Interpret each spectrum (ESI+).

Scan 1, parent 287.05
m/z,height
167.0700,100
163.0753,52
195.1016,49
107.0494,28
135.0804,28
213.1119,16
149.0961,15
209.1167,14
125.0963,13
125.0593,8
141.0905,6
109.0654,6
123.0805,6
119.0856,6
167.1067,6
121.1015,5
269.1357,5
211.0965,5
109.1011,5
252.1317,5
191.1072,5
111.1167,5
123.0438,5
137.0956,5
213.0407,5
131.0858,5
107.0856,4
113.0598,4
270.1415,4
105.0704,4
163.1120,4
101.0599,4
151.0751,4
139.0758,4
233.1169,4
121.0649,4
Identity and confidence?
By mass alone: 107.0494 C7H7O+. It comes off at 137 s.

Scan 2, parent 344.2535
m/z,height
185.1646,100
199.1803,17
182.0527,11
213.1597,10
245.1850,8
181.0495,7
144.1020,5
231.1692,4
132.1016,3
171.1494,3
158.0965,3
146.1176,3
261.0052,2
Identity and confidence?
No annotation. It comes off at 138 s.

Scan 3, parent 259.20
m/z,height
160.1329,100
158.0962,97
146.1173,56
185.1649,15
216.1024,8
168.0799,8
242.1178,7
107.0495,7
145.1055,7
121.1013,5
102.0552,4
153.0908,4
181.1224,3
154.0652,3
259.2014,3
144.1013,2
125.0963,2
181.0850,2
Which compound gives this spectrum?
No confident match or formula. It comes off at 139 s.

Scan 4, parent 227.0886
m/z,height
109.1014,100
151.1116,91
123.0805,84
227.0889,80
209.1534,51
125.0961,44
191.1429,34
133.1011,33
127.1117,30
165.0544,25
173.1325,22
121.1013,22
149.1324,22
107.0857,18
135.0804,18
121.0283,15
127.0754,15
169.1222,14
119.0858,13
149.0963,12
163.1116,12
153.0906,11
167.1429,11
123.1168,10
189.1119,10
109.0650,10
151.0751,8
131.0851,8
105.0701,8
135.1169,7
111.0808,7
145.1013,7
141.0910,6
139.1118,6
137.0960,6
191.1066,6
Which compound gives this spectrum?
By mass alone: 141.0910 C8H13O2+, 127.1117 C8H15O+, 127.0754 C7H11O2+, 125.0961 C8H13O+, 111.0808 C7H11O+. It comes off at 141 s.

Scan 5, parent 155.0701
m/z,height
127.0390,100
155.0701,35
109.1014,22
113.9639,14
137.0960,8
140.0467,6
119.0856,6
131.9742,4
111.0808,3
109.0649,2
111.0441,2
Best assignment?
By mass alone: 127.0390 C6H7O3+. It comes off at 141 s.

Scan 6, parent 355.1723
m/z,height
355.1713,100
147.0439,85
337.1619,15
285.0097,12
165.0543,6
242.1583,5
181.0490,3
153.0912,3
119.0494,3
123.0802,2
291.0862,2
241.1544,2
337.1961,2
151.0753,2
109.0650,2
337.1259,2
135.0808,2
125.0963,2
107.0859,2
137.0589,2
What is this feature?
No annotation. It comes off at 143 s.

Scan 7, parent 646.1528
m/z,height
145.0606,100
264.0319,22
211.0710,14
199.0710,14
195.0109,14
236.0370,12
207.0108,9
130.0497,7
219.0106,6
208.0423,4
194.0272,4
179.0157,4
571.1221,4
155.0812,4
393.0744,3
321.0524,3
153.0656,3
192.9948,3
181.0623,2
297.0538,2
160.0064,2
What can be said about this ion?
By mass alone: 145.0606 C5H9N2O3+, 130.0497 C5H8NO3+. It comes off at 144 s.

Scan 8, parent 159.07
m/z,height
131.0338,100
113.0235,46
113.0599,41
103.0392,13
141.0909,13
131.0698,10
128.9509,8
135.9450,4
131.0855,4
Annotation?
Not annotated. It comes off at 145 s.

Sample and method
The study covers: Homo sapiens, Felis catus
Acquired on: qExactive
Extract: 70% methanol swab extract
Method: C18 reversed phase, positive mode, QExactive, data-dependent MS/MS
Study: Fermentation Festival Samples GNPS
